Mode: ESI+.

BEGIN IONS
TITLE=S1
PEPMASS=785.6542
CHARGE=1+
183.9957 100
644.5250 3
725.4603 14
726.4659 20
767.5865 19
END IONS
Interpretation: Tentative composition C45H90N2O6P+. This scan alone may not settle the call. Eluted at 1344 s.

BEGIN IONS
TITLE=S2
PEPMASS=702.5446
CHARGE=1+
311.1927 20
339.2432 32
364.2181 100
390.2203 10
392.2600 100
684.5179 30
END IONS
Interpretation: Composition C39H77NO7P+; not identified further. This scan alone may not settle the call. Eluted at 1345 s.

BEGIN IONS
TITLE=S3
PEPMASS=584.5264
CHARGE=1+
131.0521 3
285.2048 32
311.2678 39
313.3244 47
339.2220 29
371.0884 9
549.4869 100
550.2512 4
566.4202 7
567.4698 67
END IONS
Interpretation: Tentative composition C35H70NO5+. Much of the strong signal is not assigned to this ion. Eluted at 1346 s.

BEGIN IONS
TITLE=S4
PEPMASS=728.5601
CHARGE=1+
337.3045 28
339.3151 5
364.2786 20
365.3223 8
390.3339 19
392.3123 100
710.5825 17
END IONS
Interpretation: Tentative composition C41H79NO7P+. This scan alone may not settle the call. Eluted at 1353 s.

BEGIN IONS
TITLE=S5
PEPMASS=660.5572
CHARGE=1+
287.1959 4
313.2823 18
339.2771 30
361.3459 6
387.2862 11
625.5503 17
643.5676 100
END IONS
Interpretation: Tentative composition C41H74NO5+. Much of the strong signal is not assigned to this ion. Eluted at 1354 s.

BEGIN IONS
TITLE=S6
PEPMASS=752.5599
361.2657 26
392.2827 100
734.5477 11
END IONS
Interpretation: Tentative composition C43H79NO7P+. Eluted at 1355 s.

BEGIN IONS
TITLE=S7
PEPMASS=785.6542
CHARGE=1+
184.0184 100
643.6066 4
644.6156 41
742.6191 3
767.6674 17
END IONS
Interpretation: Tentative composition C45H90N2O6P+. Eluted at 1364 s.

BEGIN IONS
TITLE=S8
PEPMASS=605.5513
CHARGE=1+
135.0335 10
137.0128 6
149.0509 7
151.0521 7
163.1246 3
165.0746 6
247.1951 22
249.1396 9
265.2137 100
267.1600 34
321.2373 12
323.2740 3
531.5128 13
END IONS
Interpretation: Composition C39H73O4+; not identified further. This scan alone may not settle the call. Eluted at 1367 s.

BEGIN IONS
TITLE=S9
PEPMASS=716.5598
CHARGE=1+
325.2971 9
339.2742 29
364.2374 7
378.2800 100 C26H36NO+
392.2839 42
698.5757 20
END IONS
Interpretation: Composition C40H79NO7P+; not identified further. This scan alone may not settle the call. Estimated probability 0.92. Eluted at 1369 s.

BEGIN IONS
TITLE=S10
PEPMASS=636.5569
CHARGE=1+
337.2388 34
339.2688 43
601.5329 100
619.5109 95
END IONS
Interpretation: Reads as inorganic or metal-containing ion. Estimated probability 0.80. Eluted at 1370 s.

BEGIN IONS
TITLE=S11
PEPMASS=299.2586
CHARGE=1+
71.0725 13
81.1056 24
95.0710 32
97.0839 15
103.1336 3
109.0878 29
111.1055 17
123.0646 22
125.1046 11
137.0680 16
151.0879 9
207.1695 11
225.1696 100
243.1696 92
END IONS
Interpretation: Composition C18H35O3+; not identified further. This scan alone may not settle the call. Much of the strong signal is not assigned to this ion. Eluted at 1378 s.

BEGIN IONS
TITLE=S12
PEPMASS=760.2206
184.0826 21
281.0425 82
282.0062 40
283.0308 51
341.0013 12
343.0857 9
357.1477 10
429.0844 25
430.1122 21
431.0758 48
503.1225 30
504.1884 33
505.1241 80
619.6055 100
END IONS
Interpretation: Reads as siloxane background ion. This scan alone may not settle the call. Estimated probability 0.93. Eluted at 1391 s.

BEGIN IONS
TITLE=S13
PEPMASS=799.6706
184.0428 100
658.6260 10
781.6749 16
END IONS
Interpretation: Tentative composition C46H92N2O6P+. Eluted at 1393 s.

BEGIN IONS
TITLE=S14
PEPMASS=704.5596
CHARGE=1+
313.2392 22 C18H33O4+
364.2281 7
392.2559 100 C19H39NO5P+
686.5460 15
END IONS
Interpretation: [M+H]+ of PE O-34:1, C39H78NO7P. This scan alone may not settle the call. Estimated probability 0.90. Eluted at 1398 s.

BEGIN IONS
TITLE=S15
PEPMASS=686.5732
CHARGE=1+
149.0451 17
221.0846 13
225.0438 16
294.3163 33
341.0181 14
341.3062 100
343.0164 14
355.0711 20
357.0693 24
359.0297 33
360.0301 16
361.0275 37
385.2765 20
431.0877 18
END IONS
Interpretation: Composition C43H76NO5+; not identified further. Eluted at 1399 s.

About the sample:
Source: Homo sapiens
MS platform: LTQ Orbitrap Velos
Sample: material: cells; strain: HEK293T-ACE2; treatment: mock infection
Dataset: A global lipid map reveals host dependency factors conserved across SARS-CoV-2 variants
